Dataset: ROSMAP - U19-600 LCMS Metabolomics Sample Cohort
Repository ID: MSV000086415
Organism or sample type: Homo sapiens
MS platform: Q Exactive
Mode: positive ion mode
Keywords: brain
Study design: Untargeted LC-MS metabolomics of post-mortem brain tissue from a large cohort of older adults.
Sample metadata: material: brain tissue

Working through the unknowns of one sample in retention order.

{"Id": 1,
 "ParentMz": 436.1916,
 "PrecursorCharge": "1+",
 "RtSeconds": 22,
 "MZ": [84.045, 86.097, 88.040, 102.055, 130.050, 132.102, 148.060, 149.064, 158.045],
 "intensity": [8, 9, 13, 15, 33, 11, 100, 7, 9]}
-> Fragments with one fitting formula: 148.060 C5H10NO4+, 132.102 C6H14NO2+, 130.050 C5H8NO3+, 102.055 C4H8NO2+, 88.040 C3H6NO2+, 86.097 C5H12N+, 84.045 C4H6NO+. No confident formula. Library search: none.

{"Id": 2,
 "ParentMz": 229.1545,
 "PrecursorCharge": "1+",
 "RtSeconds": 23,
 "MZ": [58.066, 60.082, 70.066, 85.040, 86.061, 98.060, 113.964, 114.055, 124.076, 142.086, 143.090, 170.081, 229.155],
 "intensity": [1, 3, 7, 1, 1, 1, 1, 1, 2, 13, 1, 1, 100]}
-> Likely Tmap, CC(C(=O)N1CCCC1C(=O)[O-])[N+](C)(C)C (C11H21N2O3, [M]+). Class: Carboxylic acids and derivatives.
Fragment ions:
- 58.066 C3H8N+ (loss of C8H13NO3)
- 60.082 C3H10N+ protonated trimethylamine
- 70.066 C4H8N+ pyrrolinium (proline/pyrrolidine immonium)
- 85.040 C3H5N2O+ (loss of C8H16O2)
- 86.061 C4H8NO+ (loss of C7H13NO2)
- 98.060 C5H8NO+ (loss of C6H13NO2)
- 114.055 C5H8NO2+ (loss of C6H13NO)
- 124.076 C7H10NO+ (loss of C4H11NO2)
- 142.086 C7H12NO2+ (loss of C4H9NO)
- 170.081 C8H12NO3+ (loss of C3H9N)
- 229.155 C11H21N2O3+ (precursor)
Possible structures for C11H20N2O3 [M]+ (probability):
- 0.70 Tmap, CC(C(=O)N1CCCC1C(=O)[O-])[N+](C)(C)C
- 0.30 none of these

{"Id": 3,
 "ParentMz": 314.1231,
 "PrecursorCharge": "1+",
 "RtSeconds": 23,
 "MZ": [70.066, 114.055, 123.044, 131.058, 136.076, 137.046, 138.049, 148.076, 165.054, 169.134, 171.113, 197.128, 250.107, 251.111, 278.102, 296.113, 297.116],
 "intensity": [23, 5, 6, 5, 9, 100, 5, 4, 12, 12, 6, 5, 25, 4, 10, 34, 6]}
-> C14H20NO7+; most likely C14H19NO7 as [M+H]+. No structure assigned.

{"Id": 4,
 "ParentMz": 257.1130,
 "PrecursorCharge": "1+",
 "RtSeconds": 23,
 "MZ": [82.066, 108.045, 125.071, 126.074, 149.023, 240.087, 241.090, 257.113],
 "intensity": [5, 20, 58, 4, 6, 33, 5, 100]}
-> Tentatively 1-(beta-Ribofuranosyl)-1,4-dihydronicotinamide, NC(=O)C1=CN(C2OC(CO)C(O)C2O)C=CC1 (C11H16N2O5, [M+H]+).
Fragment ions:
- 82.066 C5H8N+ (loss of C6H9NO5)
- 108.045 C6H6NO+ (loss of C5H11NO4)
- 125.071 C6H9N2O+ (loss of C5H8O4)
- 149.023 C8H5O3+ (loss of C3H12N2O2)
- 240.087 C11H14NO5+ (loss of NH3)
- 257.113 C11H17N2O5+ (precursor)
Possible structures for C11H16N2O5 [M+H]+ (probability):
- 0.53 1-(beta-Ribofuranosyl)-1,4-dihydronicotinamide, NC(=O)C1=CN(C2OC(CO)C(O)C2O)C=CC1
- 0.04 O=C(NC1OC(CO)C(O)C1O)C1=CN=CCC1
- 0.43 none of these

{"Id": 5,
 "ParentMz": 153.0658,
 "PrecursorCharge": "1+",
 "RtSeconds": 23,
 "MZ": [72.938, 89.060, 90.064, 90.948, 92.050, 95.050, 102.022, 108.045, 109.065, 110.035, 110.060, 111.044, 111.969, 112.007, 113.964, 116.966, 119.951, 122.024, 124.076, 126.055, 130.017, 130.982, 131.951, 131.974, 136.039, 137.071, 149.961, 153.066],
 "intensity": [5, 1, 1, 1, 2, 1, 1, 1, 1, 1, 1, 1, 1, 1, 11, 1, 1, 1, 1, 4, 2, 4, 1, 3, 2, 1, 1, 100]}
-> C7H9N2O2+; most likely C7H8N2O2 as [M+H]+. No structure assigned.

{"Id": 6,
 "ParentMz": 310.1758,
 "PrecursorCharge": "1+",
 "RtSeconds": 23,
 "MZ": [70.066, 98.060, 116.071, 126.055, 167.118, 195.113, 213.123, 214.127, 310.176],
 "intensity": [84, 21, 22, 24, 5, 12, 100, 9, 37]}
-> [M+H]+ of C15H23N3O4; probably Pro-Pro-Pro, O=C(O)C1CCCN1C(=O)C1CCCN1C(=O)C1CCCN1 or a near isomer.
Fragment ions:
- 70.066 C4H8N+
- 98.060 C5H8NO+
- 116.071 C5H10NO2+ (loss of C10H14N2O2)
- 126.055 C6H8NO2+ (loss of C9H16N2O2)
- 167.118 C9H15N2O+ (loss of C6H9NO3)
- 195.113 C10H15N2O2+ (loss of C5H9NO2)
- 213.123 C10H17N2O3+ (loss of C5H7NO)
- 310.176 C15H24N3O4+ (precursor)
Possible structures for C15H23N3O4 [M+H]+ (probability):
- 0.78 Pro-Pro-Pro, O=C(O)C1CCCN1C(=O)C1CCCN1C(=O)C1CCCN1
- 0.22 none of these

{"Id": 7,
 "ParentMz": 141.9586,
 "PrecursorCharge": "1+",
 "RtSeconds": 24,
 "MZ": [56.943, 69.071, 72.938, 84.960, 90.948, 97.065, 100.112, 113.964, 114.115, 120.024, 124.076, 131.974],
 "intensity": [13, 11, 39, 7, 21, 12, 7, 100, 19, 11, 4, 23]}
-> Likely inorganic or metal-containing ion.

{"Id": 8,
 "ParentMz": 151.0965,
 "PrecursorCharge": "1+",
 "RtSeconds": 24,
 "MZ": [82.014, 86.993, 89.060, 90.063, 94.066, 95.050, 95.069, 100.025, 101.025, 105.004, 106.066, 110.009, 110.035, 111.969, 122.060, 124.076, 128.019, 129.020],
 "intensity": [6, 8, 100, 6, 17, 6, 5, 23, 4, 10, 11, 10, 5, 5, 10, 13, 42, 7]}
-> Likely Triethylene glycol, OCCOCCOCCO (C6H14O4, [M+H]+).

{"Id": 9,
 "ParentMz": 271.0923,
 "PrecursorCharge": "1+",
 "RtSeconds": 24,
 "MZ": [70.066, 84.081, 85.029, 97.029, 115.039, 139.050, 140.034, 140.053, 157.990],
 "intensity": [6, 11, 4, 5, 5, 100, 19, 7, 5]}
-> C11H15N2O6+; most likely C11H14N2O6 as [M+H]+. No structure assigned.
Fragment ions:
- 70.066 C4H8N+
- 84.081 C5H10N+ (loss of C6H5NO6)
- 85.029 C4H5O2+ (loss of C7H10N2O4)
- 97.029 C5H5O2+ (loss of C6H10N2O4)
- 115.039 C5H7O3+ (loss of C6H8N2O3)
- 139.050 C6H7N2O2+ (loss of C5H8O4)
- 140.034 C6H6NO3+ (loss of C5H9NO3)
Possible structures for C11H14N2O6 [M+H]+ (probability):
- 0.13 1 Beta-ribofuranosylpyridin-4-one 3-carboxamide, NC(=O)c1cn(C2OC(CO)C(O)C2O)ccc1=O
- 0.87 none of these

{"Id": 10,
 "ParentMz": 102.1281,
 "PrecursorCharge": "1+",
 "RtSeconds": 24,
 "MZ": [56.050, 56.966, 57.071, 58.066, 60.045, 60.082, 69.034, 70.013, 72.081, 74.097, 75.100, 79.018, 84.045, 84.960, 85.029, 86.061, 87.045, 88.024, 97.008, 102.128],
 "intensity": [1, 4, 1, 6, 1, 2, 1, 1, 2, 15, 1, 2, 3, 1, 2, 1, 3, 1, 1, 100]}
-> Tentatively Triethylamine, CCN(CC)CC (C6H15N, [M+H]+). Class: Organonitrogen compounds.
Fragment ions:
- 57.071 C4H9+ (loss of C2H7N)
- 58.066 C3H8N+ (loss of C3H8)
- 60.082 C3H10N+ (loss of C3H6)
- 72.081 C4H10N+ (loss of C2H6)
- 74.097 C4H12N+ (loss of C2H4)
- 102.128 C6H16N+ (precursor)
Possible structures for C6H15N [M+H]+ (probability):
- 0.69 Triethylamine, CCN(CC)CC
- 0.03 N,N-dimethylbutylamine, CCCCN(C)C
- 0.28 none of these

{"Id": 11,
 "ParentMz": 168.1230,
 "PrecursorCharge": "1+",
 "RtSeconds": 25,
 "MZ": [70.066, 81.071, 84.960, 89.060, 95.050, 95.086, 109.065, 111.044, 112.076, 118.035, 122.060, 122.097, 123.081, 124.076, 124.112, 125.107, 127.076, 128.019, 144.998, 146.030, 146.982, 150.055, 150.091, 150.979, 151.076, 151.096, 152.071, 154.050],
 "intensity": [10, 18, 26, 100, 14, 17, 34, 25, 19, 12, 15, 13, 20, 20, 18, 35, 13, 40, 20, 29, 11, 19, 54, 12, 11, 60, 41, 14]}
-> C6H18NO4+; most likely C6H14O4 as [M+NH4]+. No structure assigned. Much of the strong signal is not assigned to this ion.

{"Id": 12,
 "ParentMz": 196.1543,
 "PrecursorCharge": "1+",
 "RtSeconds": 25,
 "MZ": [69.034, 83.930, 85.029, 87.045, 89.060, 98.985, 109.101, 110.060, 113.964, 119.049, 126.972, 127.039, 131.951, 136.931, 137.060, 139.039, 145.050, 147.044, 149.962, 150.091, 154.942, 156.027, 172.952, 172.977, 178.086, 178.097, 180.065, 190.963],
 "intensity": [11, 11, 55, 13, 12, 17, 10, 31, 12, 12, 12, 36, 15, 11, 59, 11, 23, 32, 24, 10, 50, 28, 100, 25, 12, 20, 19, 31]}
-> No confident formula. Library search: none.

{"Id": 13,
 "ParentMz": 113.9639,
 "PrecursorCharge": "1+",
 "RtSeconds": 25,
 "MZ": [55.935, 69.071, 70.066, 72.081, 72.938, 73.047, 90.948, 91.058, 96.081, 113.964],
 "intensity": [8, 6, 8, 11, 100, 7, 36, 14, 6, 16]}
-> Reads as iron adduct ion (FeC2H4NO+).

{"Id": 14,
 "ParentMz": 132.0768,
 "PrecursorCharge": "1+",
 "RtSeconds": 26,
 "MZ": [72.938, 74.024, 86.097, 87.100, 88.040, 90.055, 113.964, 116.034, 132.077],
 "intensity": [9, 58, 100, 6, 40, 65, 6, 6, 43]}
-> Ion formula C4H10N3O2+; adduct and structure open. Class: Carboxylic acids and derivatives.
Fragment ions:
- 74.024 C2H4NO2+ (loss of C2H6N2)
- 88.040 C3H6NO2+ (loss of CH4N2)
- 90.055 C3H8NO2+ (loss of CH2N2)
- 132.077 C4H10N3O2+ (precursor)

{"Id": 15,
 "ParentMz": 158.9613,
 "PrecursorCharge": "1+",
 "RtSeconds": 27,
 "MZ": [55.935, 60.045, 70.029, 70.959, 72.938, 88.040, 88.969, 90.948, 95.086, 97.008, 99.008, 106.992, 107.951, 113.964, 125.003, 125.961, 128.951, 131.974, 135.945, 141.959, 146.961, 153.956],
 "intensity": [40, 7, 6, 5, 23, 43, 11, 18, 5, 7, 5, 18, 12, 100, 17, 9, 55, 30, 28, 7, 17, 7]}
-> Likely inorganic or metal-containing ion.

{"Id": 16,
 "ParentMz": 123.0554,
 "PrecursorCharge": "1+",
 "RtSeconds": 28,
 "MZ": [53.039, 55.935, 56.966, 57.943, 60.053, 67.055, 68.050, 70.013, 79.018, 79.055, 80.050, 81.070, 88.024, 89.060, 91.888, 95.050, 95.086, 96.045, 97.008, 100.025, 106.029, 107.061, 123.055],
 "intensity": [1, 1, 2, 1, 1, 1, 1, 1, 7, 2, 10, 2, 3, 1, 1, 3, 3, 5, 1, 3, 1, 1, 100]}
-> Likely Nicotinamide, NC(=O)c1cccnc1 (C6H6N2O, [M+H]+). Class: Pyridines and derivatives.
Fragment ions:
- 53.039 C4H5+ (loss of C2H2N2O)
- 67.055 C5H7+ (loss of CN2O)
- 68.050 C4H6N+ (loss of C2HNO)
- 79.018 C5H3O+ (loss of CH4N2)
- 80.050 C5H6N+ (loss of HNCO)
- 96.045 C5H6NO+ (loss of HCN)
- 106.029 C6H4NO+ (loss of NH3)
- 123.055 C6H7N2O+ (precursor)
Possible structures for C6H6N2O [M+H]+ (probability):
- 0.85 Nicotinamide, NC(=O)c1cccnc1
- 0.15 none of these

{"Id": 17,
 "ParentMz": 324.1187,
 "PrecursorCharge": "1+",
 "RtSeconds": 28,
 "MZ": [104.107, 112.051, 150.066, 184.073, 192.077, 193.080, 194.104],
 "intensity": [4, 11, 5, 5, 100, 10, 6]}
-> C14H18N3O6+; most likely C14H17N3O6 as [M+H]+. No structure assigned. A better scan would help confirm this.
Fragment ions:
- 112.051 C4H6N3O+
- 150.066 C7H8N3O+ (loss of C7H10O5)
- 192.077 C9H10N3O2+ (loss of C5H8O4)
Possible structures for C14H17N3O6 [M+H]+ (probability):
- 0.15 C#CCCC(=O)Nc1ccn(C2OC(CO)C(O)C2O)c(=O)n1 (in silico)
- 0.85 none of these

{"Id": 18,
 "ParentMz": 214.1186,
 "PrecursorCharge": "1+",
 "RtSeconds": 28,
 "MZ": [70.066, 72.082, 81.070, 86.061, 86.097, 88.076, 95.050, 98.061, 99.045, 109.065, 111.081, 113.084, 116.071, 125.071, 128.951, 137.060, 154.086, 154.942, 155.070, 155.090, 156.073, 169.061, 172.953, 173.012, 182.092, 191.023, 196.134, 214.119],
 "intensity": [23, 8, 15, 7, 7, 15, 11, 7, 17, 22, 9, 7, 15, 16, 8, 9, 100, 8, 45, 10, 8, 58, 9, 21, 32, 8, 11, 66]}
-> Ion formula probably C9H16N3O3+.
Fragment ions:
- 70.066 C4H8N+ (loss of C5H8N2O3)
- 72.082 C4H10N+ (loss of C5H6N2O3)
- 81.070 C6H9+ (loss of C3H7N3O3)
- 86.061 C4H8NO+ (loss of C5H8N2O2)
- 86.097 C5H12N+ (loss of C4H4N2O3)
- 88.076 C4H10NO+ (loss of C5H6N2O2)
- 95.050 C6H7O+ (loss of C3H9N3O2)
- 98.061 C5H8NO+ (loss of C4H8N2O2)
- 99.045 C5H7O2+ (loss of C4H9N3O)
- 109.065 C7H9O+ (loss of C2H7N3O2)
- 111.081 C7H11O+ (loss of C2H5N3O2)
- 116.071 C5H10NO2+ (loss of C4H6N2O)
- 125.071 C6H9N2O+ (loss of C3H7NO2)
- 137.060 C8H9O2+ (loss of CH7N3O)
- 154.086 C8H12NO2+ (loss of CH4N2O)
- 155.070 C8H11O3+ (loss of CH5N3)
- 169.061 C7H9N2O3+ (loss of C2H7N)
- 182.092 C8H12N3O2+ (loss of CH4O)
- 214.119 C9H16N3O3+ (precursor)

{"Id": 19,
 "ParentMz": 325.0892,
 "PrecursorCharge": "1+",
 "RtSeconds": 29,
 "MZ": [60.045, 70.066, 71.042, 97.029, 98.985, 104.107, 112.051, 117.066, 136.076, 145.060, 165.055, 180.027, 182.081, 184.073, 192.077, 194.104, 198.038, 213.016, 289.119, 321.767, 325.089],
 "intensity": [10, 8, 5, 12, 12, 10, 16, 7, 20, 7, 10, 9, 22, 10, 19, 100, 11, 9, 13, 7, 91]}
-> Ion formula probably C13H18NaO8+. A better scan would help confirm this. Much of the strong signal is not assigned to this ion.
